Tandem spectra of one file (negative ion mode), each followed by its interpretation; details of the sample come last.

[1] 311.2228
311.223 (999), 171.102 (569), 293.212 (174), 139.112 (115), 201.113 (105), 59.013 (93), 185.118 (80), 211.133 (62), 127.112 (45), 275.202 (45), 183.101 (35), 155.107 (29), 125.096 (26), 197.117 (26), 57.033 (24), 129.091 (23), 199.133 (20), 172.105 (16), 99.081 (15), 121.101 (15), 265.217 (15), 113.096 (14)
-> Best ion formula, uncertain: C18H31O4-. This spectrum alone may not be enough to confirm it. (p = 0.62). CE 27.5.
Peak assignments: 311.223: C18H31O4- (precursor); 293.212: C18H29O3-; 275.202: C18H27O2-; 211.133: C12H19O3-; 201.113: C10H17O4-; 185.118: C10H17O3-; 171.102: C9H15O3-; 155.107: C9H15O2-; 127.112: C8H15O-

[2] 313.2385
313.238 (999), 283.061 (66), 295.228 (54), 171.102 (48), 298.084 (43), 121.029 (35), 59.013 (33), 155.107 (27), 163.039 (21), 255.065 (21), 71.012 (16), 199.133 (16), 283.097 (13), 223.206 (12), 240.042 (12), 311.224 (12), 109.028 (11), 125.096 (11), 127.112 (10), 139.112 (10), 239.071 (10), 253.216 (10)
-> Composition C18H33O4-; not identified further. CE 27.5.

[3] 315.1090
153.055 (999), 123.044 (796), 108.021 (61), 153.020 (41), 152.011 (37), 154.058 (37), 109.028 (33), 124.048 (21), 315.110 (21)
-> By mass alone: 108.021 C4H2N3O-. Ranked ion formulas (unconfirmed): C15H15N4O4- (89% of fragment height). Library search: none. CE 27.5.

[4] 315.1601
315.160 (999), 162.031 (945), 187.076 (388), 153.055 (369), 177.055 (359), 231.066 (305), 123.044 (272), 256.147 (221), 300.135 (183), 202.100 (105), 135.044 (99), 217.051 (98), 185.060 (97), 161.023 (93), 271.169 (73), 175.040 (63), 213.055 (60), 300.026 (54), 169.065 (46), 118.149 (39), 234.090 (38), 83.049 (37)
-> Best ion formula, uncertain: C19H23O4-. (p = 0.79). CE 27.5.
Peak assignments: 315.160: C19H23O4- (precursor); 256.147: C17H20O2-•; 231.066: C13H11O4-; 217.051: C12H9O4-; 213.055: C13H9O3-; 202.100: C13H14O2-•; 187.076: C12H11O2-; 185.060: C12H9O2-; 175.040: C10H7O3-; 162.031: C9H6O3-•; 153.055: C8H9O3-; 123.044: C7H7O2-

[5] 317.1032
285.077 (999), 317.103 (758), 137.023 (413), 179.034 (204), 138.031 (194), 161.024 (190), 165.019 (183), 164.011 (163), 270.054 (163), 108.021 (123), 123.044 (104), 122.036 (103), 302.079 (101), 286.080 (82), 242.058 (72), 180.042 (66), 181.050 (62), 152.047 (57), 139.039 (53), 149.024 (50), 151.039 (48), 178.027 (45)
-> C17H17O6-; most likely C17H18O6 as [M-H]-. No structure assigned. (p = 0.89). CE 27.5.
Candidates for C17H18O6 [M-H]-, with the chance of each: COc1cc(C2Oc3cc(O)cc(O)c3CC2OC)ccc1O, p=0.14; COC(=O)c1c(O)cc(C)c(O)c1Cc1c(O)cccc1OC, p=0.13; COC(=O)c1c(C)cc(Oc2cc(C)cc(OC)c2O)cc1O, p=0.10; COC1Cc2c(O)cc(C)cc2OC1c1cc(O)c(O)c(O)c1, p=0.07; Catechin 7,4'-dimethyl ether, COc1cc(O)c2c(c1)OC(c1ccc(OC)c(O)c1)C(O)C2, p=0.06; other, p=0.50
Peak assignments: 317.103: C17H17O6- (precursor); 302.079: C16H14O6-•; 285.077: C16H13O5-; 270.054: C15H10O5-•; 181.050: C9H9O4-; 179.034: C9H7O4-; 165.019: C8H5O4-; 151.039: C8H7O3-; 149.024: C8H5O3-; 139.039: C7H7O3-; 138.031: C7H6O3-•; 123.044: C7H7O2-

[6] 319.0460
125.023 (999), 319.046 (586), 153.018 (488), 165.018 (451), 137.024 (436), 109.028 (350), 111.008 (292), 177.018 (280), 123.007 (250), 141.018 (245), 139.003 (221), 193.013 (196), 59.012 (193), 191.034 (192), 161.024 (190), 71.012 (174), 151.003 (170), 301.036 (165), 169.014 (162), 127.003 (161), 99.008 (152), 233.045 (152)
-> Composition C15H11O8-; not identified further. CE 27.5.

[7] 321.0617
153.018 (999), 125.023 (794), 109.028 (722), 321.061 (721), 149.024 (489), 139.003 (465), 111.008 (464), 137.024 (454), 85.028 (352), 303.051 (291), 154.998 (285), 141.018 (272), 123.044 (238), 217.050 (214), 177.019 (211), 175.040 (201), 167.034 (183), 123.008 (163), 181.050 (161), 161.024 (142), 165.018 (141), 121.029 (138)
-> C15H13O8-; most likely C15H14O8 as [M-H]-. No structure assigned. CE 27.5.

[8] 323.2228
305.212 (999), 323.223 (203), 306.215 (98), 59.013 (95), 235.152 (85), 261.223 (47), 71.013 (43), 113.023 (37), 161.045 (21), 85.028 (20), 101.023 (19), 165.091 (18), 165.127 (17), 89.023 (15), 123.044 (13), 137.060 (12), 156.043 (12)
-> Mass differences fit H2O to 305.212. Ranked ion formulas (unconfirmed): C19H31O4- (36% of fragment height). The first would be C19H32O4 as [M-H]-. Assuming C19H31O4-: fragments: 305.212 C19H29O3-, 261.223 C18H29O-. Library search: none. CE 27.5.

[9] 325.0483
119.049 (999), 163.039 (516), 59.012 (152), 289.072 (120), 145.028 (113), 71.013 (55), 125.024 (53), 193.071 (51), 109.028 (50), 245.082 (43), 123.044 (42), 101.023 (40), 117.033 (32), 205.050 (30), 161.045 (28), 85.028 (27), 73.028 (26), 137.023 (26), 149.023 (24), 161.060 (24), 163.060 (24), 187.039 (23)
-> Best ion formula, uncertain: C15H14ClO6-. CE 27.5.

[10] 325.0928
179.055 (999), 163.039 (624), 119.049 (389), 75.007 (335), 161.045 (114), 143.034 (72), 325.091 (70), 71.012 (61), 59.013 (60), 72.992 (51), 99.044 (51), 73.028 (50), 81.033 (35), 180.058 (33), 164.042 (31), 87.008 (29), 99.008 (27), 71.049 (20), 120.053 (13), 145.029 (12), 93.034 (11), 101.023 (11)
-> Best ion formula, uncertain: C15H17O8-. This spectrum alone may not be enough to confirm it. (p = 0.65). CE 27.5.
Candidates for C15H18O8 [M-H]-, with the chance of each: O=C(O)C(=Cc1ccccc1)OC1OC(CO)C(O)C(O)C1O, p=0.16; other, p=0.84
Peak assignments: 325.091: C15H17O8- (precursor); 179.055: C6H11O6-; 163.039: C9H7O3-; 161.045: C6H9O5-; 143.034: C6H7O4-

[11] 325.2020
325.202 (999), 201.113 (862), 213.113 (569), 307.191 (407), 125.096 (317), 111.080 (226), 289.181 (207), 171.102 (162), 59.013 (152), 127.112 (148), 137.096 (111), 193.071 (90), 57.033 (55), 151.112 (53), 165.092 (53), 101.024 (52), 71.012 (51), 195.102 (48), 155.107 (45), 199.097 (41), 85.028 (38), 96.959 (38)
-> Mass differences fit H2O to 307.191, 2 H2O to 289.181. Formula: undetermined. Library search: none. CE 27.5.

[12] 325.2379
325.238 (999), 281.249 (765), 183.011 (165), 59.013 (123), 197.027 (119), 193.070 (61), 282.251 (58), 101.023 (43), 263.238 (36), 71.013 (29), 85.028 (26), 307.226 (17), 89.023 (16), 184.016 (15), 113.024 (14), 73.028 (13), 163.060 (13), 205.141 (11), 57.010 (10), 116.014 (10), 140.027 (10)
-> Mass differences fit CO2 to 281.249. Ranked ion formulas (unconfirmed): C19H33O4- (27% of fragment height). The first would be C19H34O4 as [M-H]-. Assuming C19H33O4-: fragment formulas: 281.249 C18H33O2-, 263.238 C18H31O-. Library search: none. CE 27.5.

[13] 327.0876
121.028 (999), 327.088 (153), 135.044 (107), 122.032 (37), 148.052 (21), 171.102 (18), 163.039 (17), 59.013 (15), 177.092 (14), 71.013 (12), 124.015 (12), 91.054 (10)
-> Formula: undetermined. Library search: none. CE 27.5.

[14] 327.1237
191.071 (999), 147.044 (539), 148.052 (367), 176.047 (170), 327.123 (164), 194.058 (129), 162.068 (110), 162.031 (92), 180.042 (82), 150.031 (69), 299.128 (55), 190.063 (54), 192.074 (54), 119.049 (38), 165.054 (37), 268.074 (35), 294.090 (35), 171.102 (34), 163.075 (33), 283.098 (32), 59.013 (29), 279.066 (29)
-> C19H19O5-; most likely C19H20O5 as [M-H]-. No structure assigned. (p = 0.86). CE 27.5.
Peak assignments: 327.123: C19H19O5- (precursor); 194.058: C10H10O4-•; 191.071: C11H11O3-; 176.047: C10H8O3-•; 162.068: C10H10O2-•; 148.052: C9H8O2-•

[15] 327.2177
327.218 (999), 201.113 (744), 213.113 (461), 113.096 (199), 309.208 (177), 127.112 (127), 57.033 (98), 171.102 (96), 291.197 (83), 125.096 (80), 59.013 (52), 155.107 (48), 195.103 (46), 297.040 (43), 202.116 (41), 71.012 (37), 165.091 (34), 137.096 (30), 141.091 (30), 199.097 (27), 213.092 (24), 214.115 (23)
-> Mass differences fit H2O to 309.208, 2 H2O to 291.197. Formula: undetermined. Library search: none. CE 27.5.

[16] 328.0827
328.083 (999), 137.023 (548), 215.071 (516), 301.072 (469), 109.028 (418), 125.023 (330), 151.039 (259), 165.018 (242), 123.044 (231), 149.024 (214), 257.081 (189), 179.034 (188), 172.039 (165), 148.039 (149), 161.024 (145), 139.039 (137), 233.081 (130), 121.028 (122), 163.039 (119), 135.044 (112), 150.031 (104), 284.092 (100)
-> C17H14NO6-; most likely C17H15NO6 as [M-H]-. No structure assigned. CE 27.5.

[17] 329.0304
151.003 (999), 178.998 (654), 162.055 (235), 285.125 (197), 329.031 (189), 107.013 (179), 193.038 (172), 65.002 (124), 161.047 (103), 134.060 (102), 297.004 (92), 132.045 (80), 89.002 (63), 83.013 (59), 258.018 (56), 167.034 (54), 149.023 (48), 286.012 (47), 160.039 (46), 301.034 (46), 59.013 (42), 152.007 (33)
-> C16H9O8-; most likely C16H10O8 as [M-H]-. No structure assigned. CE 27.5.

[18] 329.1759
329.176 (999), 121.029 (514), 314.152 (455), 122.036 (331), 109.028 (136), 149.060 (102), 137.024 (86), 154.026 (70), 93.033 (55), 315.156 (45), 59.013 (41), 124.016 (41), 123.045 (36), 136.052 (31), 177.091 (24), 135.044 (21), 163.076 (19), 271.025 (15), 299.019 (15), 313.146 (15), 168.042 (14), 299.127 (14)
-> By mass alone: 123.045 C7H7O2-, 122.036 C5H4N3O-. Formula: undetermined. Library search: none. CE 27.5.

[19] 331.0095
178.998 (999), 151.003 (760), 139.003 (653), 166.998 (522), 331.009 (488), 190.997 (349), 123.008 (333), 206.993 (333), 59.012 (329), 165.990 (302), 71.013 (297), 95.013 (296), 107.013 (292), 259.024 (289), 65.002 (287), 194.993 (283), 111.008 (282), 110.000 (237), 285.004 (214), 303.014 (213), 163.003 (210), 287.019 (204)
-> Mass differences fit CO to 303.014, CO2 to 287.019, CH2O2 to 285.004. Formula: undetermined. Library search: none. CE 27.5.

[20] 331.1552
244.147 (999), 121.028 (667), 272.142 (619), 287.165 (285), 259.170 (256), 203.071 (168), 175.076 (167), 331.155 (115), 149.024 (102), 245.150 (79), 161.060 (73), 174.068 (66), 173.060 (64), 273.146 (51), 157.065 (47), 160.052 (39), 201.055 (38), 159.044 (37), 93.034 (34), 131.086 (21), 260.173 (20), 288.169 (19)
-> Best ion formula, uncertain: C19H23O5-. (p = 0.83). CE 27.5.
Candidates for C19H24O5 [M-H]-, with the chance of each: COc1cc(O)c2c(c1)C=CCCCC(=O)CCCC(C)OC2=O, p=0.14; other, p=0.86
Peak assignments: 331.155: C19H23O5- (precursor); 287.165: C18H23O3-; 272.142: C17H20O3-•; 259.170: C17H23O2-; 244.147: C16H20O2-•; 203.071: C12H11O3-; 175.076: C11H11O2-; 173.060: C11H9O2-; 161.060: C10H9O2-

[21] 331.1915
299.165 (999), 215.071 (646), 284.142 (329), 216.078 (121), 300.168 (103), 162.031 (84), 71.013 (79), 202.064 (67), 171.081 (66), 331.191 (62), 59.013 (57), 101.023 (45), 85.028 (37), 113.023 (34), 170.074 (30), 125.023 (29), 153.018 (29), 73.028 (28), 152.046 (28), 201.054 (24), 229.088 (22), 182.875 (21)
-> C20H27O4-; most likely C20H28O4 as [M-H]-. No structure assigned. (p = 0.70). CE 27.5.
Peak assignments: 331.191: C20H27O4- (precursor); 299.165: C19H23O3-; 284.142: C18H20O3-•; 215.071: C13H11O3-; 171.081: C12H11O-

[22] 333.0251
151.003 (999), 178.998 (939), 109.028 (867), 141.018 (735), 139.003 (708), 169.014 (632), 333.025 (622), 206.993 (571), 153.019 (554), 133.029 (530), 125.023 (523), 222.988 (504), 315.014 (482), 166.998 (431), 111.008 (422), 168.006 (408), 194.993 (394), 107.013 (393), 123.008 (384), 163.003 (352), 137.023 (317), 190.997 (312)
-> Composition C15H9O9-; not identified further. CE 27.5.

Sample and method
Study organism: Cinnamomum camphora
Mass spectrometer: Q Exactive
Project: Reference metabolome of Cinnamomum camphora, several tissues, redundant spectra removed
